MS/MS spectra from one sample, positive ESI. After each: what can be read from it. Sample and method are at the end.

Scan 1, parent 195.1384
strong (>30%): 109.103 [C8H13+] 139.075 [C8H11O2+] 167.143 [C11H19O+] 195.139 [C12H19O2+ precursor]
medium (5-30%): 93.070 [C7H9+] 95.081 95.101 107.087 [C8H11+] 109.064 [C7H9O+] 111.047 111.081 [C7H11O+] 114.100 125.089 125.133 [C9H17+] 135.116 [C10H15+] 149.132 [C11H17+] 150.134 151.146 153.091 [C9H13O2+] 167.123
Call: Ion formula probably C12H19O2+. Estimated probability 0.89. Eluted at 4.9 min.
Chance of each structure: 1,7,7-trimethylbicyclo[2.2.1]heptane-2,2-dicarbaldehyde, CC1(C)C2CCC1(C)C(C=O)(C=O)C2 as [M+H]+, p=0.17; 1-butyl-5-methyl-7-oxabicyclo[4.2.0]oct-5-en-8-one, CCCCC12CCCC(C)=C1OC2=O as [M+H]+, p=0.03; CC1(C)C2CCC1(C)C(O)(CC(=O)O)C2 as [M+H-H2O]+, p=0.03; something else, p=0.77

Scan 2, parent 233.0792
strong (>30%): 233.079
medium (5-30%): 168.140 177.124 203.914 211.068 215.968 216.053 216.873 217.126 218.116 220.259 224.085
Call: Ion formula probably C11H14NaO4+. Another ion of the same compound would help confirm this. Much of the strong signal is not assigned to this ion. Eluted at 4.7 min.

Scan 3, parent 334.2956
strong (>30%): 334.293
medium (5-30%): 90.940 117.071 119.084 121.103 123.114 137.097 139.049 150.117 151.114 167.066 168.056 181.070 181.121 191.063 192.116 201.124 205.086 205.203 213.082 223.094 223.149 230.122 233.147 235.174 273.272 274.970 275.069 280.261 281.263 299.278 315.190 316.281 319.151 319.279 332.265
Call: Ion formula probably C18H40NO4+. Another ion of the same compound would help confirm this. Much of the strong signal is not assigned to this ion. Eluted at 4.8 min.

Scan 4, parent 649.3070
strong (>30%): 173.079 [C8H13O4+] 217.103 [C17H13+] 389.181 [C18H29O9+] 649.305 [C30H49O15+ precursor]
medium (5-30%): 112.075 125.097 [C8H13O+] 129.071 [C10H9+] 156.079 180.072 197.132 [C15H17+] 199.098 [C10H15O4+] 218.105 261.132 [C12H21O6+] 265.139 269.136 [C14H21O5+] 280.267 281.265 316.156 316.280 317.288 321.200 333.183 [C23H25O2+] 334.296 342.924 379.186 405.216 [C19H33O9+] 433.209 [C20H33O10+] 493.220 605.273 628.349 628.399 629.383 630.442 646.319 646.369 647.319
Call: Ion formula probably C30H49O15+. Another ion of the same compound would help confirm this. Estimated probability 0.88. Eluted at 4.8 min.

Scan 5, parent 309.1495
strong (>30%): 235.073 [C16H11O2+] 309.147 [C20H21O3+ precursor]
medium (5-30%): 91.054 [C7H7+] 107.048 [C7H7O+] 111.045 [C6H7O2+] 119.051 131.047 132.059 133.065 [C9H9O+] 137.064 145.065 [C10H9O+] 147.045 [C9H7O2+] 147.081 [C10H11O+] 159.085 161.065 162.046 162.069 163.069 164.076 171.076 175.091 201.087 207.079 [C15H11O+] 221.061 [C15H9O2+] 229.085 [C14H13O3+] 230.090 234.065 236.083 243.104 [C15H15O3+] 250.127 252.070 255.103 [C16H15O3+] 267.103 [C17H15O3+] 291.139 [C20H19O2+] 291.195 307.179
Call: Ion formula probably C20H21O3+. Estimated probability 0.57. Eluted at 4.8 min.

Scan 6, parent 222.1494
strong (>30%): 176.142 [C12H18N+] 222.149 [C13H20NO2+ precursor]
medium (5-30%): 121.087 139.074 [C8H11O2+] 149.021 160.121 163.146 [C12H19+] 177.147 177.219 220.078
weak (<5%): 107.089 108.081 [C7H10N+] 121.105 122.089 134.092 161.118 175.819 175.930 176.033 183.002 188.148 202.998 205.129
Call: Ion formula probably C13H20NO2+. Estimated probability 0.55. Eluted at 4.8 min.

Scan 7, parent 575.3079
strong (>30%): 227.129 [C12H19O4+] 245.137 [C12H21O5+] 383.210 [C20H31O7+] 387.201 [C19H31O8+] 401.216 [C20H33O8+] 415.234 [C21H35O8+] 539.287 [C28H43O10+] 557.299 [C28H45O11+]
medium (5-30%): 127.079 129.090 [C7H13O2+] 135.114 143.107 [C8H15O2+] 162.139 189.068 [C15H9+] 189.114 [C9H17O4+] 211.074 [C14H11O2+] 213.113 [C11H17O4+] 228.134 253.140 258.151 335.216 366.278 369.190 [C19H29O7+] 375.245 397.222 [C21H33O7+] 402.225 416.184 417.195 [C16H33O12+] 521.264 [C24H41O12+] 539.367 540.283 540.366 543.328 558.300 559.307 573.306
Call: Ion formula probably C28H47O12+. Eluted at 4.9 min.

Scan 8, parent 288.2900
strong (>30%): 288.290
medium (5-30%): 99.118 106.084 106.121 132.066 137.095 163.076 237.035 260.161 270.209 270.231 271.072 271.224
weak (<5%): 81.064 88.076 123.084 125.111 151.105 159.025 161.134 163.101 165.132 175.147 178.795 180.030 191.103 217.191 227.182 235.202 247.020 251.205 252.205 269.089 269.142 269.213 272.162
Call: Ion formula probably C17H38NO2+. A better scan would help confirm this. Eluted at 4.8 min.

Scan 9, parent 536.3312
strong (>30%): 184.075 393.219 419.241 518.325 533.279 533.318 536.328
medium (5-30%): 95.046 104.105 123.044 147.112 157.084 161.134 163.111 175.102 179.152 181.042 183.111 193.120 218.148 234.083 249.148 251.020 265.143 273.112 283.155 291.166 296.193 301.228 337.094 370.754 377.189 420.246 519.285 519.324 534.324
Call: Neutral losses: H2O to 518.325. Eluted at 4.7 min.

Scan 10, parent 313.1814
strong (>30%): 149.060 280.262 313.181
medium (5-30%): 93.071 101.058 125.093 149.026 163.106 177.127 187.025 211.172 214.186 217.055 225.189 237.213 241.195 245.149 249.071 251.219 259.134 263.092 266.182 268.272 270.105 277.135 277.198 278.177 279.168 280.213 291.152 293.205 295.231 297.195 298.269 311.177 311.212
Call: Ion formula probably C15H30NaO3S+. Another ion of the same compound would help confirm this. Much of the strong signal is not assigned to this ion. Eluted at 4.8 min.

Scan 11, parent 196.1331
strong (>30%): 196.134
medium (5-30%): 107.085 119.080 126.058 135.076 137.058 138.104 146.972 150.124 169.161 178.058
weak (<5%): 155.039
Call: Ion formula probably C11H18NO2+. A better scan would help confirm this. Eluted at 4.7 min.

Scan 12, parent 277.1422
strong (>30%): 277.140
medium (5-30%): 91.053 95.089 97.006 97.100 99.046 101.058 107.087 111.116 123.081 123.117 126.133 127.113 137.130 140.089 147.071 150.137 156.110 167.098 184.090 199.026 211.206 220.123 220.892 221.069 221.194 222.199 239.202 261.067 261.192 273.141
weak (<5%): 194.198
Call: The ion is C14H22NaO4+. Another ion of the same compound would help confirm this. Eluted at 4.9 min.

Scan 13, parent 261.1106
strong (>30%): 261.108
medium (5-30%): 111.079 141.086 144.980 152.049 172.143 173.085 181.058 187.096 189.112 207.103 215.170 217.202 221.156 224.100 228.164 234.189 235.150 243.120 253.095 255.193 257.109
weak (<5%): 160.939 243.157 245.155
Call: Ion formula probably C13H18NaO4+. Another ion of the same compound would help confirm this. Eluted at 4.7 min.

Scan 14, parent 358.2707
strong (>30%): 159.077 [C6H11N2O3+] 341.243 [C18H33N2O4+]
medium (5-30%): 95.085 [C7H11+] 97.027 97.084 109.091 114.053 [C5H8NO2+] 123.081 [C8H11O+] 123.130 151.073 [C4H11N2O4+] 151.117 155.109 [C9H15O2+] 163.068 167.057 167.103 [C5H15N2O4+] 173.126 185.129 [C9H17N2O2+] 189.090 196.115 234.110 245.126 258.108 280.233 287.169 296.199 [C15H26N3O3+] 297.208 [C17H29O4+] 323.035 323.235 [C18H31N2O3+] 327.074 339.264 340.969 342.244 356.175 356.284 356.318 358.269 [C18H36N3O4+ precursor]
Call: Ion C18H36N3O4+, likely [M+H]+ of C18H35N3O4; structure open. A better scan would help confirm this. Estimated probability 0.91. Eluted at 4.9 min.
Chance of each structure for C18H35N3O4 [M+H]+: Citrulline-C12:0, CCCCCCCCCCCC(=O)NC(CCCNC(N)=O)C(=O)O (in silico), p=0.10; something else, p=0.90

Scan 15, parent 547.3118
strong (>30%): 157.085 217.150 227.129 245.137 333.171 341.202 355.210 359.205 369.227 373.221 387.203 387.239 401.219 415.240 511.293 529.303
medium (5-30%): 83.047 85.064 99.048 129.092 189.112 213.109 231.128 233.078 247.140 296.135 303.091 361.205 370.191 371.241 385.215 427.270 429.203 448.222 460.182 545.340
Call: Neutral losses: H2O to 529.303, 2 H2O to 511.293. Eluted at 4.8 min.

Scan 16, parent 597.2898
strong (>30%): 597.288 [C28H46NaO12+ precursor]
medium (5-30%): 133.098 139.038 143.070 [C7H11O3+] 189.112 [C9H17O4+] 191.134 209.154 [C13H21O2+] 213.114 [C11H17O4+] 225.073 227.128 234.122 245.165 270.158 273.168 276.241 283.202 [C18H28NaO+] 301.059 311.149 319.207 350.188 353.206 [C21H30NaO3+] 357.181 375.714 409.185 409.266 415.232 423.191 [C18H31O11+] 423.240 441.306 479.233 [C25H35O9+] 563.382 578.368 582.362 594.191 595.349 595.745
Call: The ion is C28H46NaO12+. Likely class: Glycerolipids. Another ion of the same compound would help confirm this. Estimated probability 0.94. Eluted at 4.9 min.

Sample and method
Source: Homo sapiens
Acquired on: maXis
Material: skin swab, armpit
Clinical group: healthy
Method: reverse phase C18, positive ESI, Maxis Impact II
Time: Week 11
Title: Lululemon clothes study
